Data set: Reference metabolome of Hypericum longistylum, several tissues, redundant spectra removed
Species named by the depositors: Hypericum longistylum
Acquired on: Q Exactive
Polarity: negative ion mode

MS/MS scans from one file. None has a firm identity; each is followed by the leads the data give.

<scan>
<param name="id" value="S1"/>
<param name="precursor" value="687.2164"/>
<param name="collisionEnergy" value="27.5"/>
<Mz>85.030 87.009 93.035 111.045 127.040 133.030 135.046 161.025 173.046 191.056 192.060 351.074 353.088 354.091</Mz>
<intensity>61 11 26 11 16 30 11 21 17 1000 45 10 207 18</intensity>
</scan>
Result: By mass alone: 85.030 C4H5O2-. Candidate ion formulas, none certain: C30H39O18- 0.39.

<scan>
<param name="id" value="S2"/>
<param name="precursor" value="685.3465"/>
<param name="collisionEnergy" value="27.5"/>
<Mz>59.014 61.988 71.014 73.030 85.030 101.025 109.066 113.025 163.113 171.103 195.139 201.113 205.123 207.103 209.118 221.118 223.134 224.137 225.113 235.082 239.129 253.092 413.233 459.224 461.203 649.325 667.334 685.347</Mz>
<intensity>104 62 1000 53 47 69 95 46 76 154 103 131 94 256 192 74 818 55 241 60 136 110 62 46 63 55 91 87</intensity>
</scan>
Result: Best ion formula, uncertain: C34H53O14-.
Peak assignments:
  59.014: C2H3O2-
  71.014: C3H3O2-
  73.030: C3H5O2-
  85.030: C4H5O2-
  101.025: C4H5O3-
  109.066: C7H9O-
  113.025: C5H5O3-
  163.113: C11H15O-
  171.103: C9H15O3-
  195.139: C12H19O2-
  201.113: C10H17O4-
  205.123: C13H17O2-
  207.103: C12H15O3-
  209.118: C12H17O3-
  221.118: C13H17O3-
  223.134: C13H19O3-
  225.113: C12H17O4-
  235.082: C9H15O7-
  239.129: C13H19O4-
  253.092: C9H17O8-
  413.233: C25H33O5-
  459.224: C22H35O10-
  461.203: C21H33O11-
  649.325: C34H49O12- (2 H2O lost)
  667.334: C34H51O13- (H2O lost)
  685.347: C34H53O14- precursor

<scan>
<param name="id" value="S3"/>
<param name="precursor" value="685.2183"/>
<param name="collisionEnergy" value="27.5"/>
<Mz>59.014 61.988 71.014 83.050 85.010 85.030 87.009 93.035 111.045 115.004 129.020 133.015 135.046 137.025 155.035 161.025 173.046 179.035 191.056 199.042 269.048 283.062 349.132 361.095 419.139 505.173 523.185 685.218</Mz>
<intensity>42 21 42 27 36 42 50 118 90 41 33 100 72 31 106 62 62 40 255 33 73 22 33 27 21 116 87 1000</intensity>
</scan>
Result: By mass alone: 155.035 C7H7O4-, 129.020 C5H5O4-, 115.004 C4H3O4-, 111.045 C6H7O2-, 93.035 C6H5O-, 87.009 C3H3O3-, 85.030 C4H5O2-, 83.050 C5H7O-, 71.014 C3H3O2-, 59.014 C2H3O2-. Possible markers: 93.035 (phenolate).

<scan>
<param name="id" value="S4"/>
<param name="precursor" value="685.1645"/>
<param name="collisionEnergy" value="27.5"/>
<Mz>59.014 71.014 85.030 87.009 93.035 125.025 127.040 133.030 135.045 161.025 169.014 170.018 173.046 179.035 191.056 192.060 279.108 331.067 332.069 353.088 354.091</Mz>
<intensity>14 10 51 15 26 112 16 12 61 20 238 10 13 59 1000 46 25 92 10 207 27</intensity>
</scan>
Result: Likely formula C29H34O19 ([M-H]-, ion C29H33O19-).
Peak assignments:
  85.030: C4H5O2-
  125.025: C6H5O3-
  135.045: C8H7O2-
  169.014: C7H5O5-
  179.035: C9H7O4-
  191.056: C7H11O6-
  331.067: C13H15O10-
  353.088: C16H17O9-

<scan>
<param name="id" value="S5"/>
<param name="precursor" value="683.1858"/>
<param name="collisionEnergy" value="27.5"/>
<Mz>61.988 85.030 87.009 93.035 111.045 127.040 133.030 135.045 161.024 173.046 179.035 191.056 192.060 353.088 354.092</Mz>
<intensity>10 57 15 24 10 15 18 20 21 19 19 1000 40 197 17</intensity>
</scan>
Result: Likely formula C30H36O18 ([M-H]-, ion C30H35O18-).
Peak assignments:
  85.030: C4H5O2-
  191.056: C7H11O6-
  353.088: C16H17O9-

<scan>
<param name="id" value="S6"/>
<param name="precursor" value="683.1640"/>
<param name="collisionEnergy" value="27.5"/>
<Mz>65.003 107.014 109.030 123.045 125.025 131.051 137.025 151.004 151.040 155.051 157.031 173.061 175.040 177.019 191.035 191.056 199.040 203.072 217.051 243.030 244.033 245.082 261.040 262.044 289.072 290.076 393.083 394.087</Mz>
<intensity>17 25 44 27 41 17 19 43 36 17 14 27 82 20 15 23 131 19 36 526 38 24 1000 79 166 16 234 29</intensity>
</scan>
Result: Candidate ion formulas, none certain: C30H35O16S- 0.17; C21H35N2O23- 0.14.

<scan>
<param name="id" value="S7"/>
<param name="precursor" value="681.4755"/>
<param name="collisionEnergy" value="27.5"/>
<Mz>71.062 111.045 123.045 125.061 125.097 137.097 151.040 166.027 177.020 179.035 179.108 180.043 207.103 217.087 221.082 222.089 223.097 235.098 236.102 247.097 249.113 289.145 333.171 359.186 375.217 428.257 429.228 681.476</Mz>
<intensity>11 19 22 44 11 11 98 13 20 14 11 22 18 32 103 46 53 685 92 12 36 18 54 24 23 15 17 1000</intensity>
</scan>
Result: By mass alone: 125.061 C7H9O2-. Candidate ion formulas, none certain: C42H65O7- 0.19.

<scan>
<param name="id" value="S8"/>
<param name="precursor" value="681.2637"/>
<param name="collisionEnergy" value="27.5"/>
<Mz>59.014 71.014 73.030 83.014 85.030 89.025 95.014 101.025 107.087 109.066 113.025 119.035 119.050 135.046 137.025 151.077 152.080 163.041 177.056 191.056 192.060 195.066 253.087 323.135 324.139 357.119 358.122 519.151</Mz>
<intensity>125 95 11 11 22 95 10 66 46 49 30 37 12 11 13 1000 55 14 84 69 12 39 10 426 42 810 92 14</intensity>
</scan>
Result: By mass alone: 101.025 C4H5O3-, 89.025 C3H5O3-, 71.014 C3H3O2-, 59.014 C2H3O2-.
